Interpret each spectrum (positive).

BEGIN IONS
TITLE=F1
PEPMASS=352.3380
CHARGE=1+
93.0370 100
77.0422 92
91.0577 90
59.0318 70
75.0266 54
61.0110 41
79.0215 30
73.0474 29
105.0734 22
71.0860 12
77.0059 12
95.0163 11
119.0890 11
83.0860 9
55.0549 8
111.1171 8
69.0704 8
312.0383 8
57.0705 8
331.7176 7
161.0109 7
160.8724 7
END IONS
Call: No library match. Formula: undetermined. Fragments with one fitting formula: 111.1171 C8H15+, 83.0860 C6H11+, 71.0860 C5H11+, 69.0704 C5H9+, 55.0549 C4H7+. Eluted at 5.8 min.

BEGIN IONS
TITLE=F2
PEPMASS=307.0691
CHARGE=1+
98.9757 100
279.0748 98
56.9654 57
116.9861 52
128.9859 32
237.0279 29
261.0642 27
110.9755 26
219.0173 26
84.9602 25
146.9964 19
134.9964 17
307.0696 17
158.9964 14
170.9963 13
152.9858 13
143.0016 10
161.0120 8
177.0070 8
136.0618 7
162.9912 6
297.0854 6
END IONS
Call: Reads as calcium adduct ion (CaC10H19O8+). Estimated probability 0.93. Eluted at 5.8 min.

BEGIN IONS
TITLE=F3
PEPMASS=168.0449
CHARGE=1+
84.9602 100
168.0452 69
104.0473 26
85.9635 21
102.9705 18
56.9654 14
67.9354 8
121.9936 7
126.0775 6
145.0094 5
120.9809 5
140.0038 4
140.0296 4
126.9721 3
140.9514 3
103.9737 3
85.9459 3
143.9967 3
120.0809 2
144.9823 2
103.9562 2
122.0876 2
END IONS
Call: Tentative composition C6H11NNaOS+. Estimated probability 0.67. Eluted at 5.8 min.
Candidates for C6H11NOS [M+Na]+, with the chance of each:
- 5-methylsulfinylpentyl nitrile, C[S+]([O-])CCCCC#N: 0.42
- not listed: 0.58

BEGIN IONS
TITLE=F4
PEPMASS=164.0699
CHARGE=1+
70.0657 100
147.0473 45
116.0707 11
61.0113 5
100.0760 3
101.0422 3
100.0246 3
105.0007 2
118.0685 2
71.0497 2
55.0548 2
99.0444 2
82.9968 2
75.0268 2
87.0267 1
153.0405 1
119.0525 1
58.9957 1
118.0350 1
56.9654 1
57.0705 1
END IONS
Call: Tentative composition C9H10NO2+. Eluted at 5.6 min.

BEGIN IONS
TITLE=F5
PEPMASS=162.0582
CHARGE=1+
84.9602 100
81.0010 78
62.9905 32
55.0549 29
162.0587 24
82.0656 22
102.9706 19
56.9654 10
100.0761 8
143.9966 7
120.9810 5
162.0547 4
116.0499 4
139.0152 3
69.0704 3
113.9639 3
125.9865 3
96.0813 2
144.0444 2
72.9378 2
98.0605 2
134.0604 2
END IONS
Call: Assigned ions: 81.0010 CH5O2S+, 62.9905 CH3OS+. Likely formula C6H11NO2S ([M+H]+, ion C6H12NO2S+). Likely class: Sulfonyls. Estimated probability 0.99. Eluted at 5.7 min.
Candidates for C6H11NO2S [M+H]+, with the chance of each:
- 5-methylsulfonylpentanenitrile, CS(=O)(=O)CCCCC#N: 0.13
- not listed: 0.87

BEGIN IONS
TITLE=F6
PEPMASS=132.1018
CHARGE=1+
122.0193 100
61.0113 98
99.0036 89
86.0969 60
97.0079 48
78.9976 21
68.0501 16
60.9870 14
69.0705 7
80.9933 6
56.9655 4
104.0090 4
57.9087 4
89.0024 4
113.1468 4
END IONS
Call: Fragment formulas: 86.0969 C5H12N+, 69.0705 C5H9+, 68.0501 C4H6N+. Likely formula C6H13NO2 ([M+H]+, ion C6H14NO2+). Much of the strong signal is not assigned to this ion. Eluted at 5.7 min.

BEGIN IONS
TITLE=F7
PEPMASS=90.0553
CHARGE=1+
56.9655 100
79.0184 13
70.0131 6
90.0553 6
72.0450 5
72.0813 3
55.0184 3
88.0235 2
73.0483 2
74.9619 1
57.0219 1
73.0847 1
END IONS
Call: Tentative composition C3H8NO2+. Much of the strong signal is not assigned to this ion. Eluted at 5.7 min.

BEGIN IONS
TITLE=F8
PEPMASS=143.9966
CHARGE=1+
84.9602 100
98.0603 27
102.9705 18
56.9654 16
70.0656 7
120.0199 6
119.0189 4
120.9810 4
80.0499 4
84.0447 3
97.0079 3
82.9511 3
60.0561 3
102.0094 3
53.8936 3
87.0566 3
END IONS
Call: Reads as inorganic or metal-containing ion. This scan alone may not settle the call. Estimated probability 0.78. Eluted at 5.7 min.

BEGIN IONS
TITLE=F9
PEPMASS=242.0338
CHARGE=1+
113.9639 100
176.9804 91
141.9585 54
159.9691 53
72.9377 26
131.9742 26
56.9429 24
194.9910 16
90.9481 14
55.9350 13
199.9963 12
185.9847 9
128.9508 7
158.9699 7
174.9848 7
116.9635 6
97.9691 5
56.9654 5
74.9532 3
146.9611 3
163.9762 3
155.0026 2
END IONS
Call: Reads as inorganic or metal-containing ion. Estimated probability 0.80. Eluted at 5.8 min.

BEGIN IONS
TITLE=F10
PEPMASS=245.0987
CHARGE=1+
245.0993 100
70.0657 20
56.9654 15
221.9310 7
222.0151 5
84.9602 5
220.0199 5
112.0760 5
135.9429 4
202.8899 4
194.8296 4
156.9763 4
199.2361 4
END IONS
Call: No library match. Formula: undetermined. Eluted at 5.7 min.

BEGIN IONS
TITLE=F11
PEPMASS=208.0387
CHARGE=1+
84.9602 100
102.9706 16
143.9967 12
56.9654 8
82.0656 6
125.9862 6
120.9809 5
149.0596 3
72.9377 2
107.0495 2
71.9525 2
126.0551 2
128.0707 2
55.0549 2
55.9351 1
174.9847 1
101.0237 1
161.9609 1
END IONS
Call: Reads as inorganic or metal-containing ion. Estimated probability 0.80. Eluted at 5.6 min.

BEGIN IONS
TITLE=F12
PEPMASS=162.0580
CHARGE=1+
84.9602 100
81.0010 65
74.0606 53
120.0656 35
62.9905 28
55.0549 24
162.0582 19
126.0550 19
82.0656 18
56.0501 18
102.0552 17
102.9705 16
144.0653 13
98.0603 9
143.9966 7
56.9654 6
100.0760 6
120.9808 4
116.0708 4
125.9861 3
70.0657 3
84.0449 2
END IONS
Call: Likely formula C6H11NO2S ([M+H]+, ion C6H12NO2S+). Likely class: Sulfonyls. Estimated probability 0.94. Eluted at 5.5 min.

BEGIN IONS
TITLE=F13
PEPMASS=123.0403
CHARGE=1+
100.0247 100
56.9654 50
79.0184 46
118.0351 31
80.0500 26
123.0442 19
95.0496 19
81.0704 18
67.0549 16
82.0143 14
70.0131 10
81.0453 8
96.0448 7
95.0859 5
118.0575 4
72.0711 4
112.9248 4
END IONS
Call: Reads as magnesium adduct ion (MgC4H7N2O+). This scan alone may not settle the call. Estimated probability 0.90. Eluted at 5.7 min.

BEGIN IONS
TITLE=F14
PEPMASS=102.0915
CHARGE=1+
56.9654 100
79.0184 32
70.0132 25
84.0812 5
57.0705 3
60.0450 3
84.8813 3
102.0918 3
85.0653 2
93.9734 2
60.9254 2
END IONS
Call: Tentative composition C5H12NO+. Another ion of the same compound would help confirm this. Much of the strong signal is not assigned to this ion. Eluted at 5.8 min.

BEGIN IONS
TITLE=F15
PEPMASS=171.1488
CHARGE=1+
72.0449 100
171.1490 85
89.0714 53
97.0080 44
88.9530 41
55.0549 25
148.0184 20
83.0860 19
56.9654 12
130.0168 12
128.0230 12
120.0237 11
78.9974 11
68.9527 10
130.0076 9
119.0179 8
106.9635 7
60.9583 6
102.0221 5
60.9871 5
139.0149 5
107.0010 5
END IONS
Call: Assigned ions: 89.0714 C3H9N2O+, 72.0449 C3H6NO+. Likely formula C9H18N2O ([M+H]+, ion C9H19N2O+). Estimated probability 0.82. Eluted at 5.7 min.
Candidates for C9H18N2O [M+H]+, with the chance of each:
- 3-Cyclohexyl-1,1-dimethylurea, CN(C)C(=O)NC1CCCCC1: 0.49
- not listed: 0.51

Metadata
Organism or sample type: Arabidopsis thaliana
Acquired on: Q Exactive
Preparation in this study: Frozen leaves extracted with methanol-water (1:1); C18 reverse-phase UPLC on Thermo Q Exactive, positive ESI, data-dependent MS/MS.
Sample metadata: genotype: wild type (Col); extract: methanol-water (1:1); setting: ambient light; treatment: wounding; material: leaves; time: 3 h after wounding; method: C18 reverse phase, positive ESI, Q Exactive
Data set: Athaliana WT mutant 0-6h positive mode
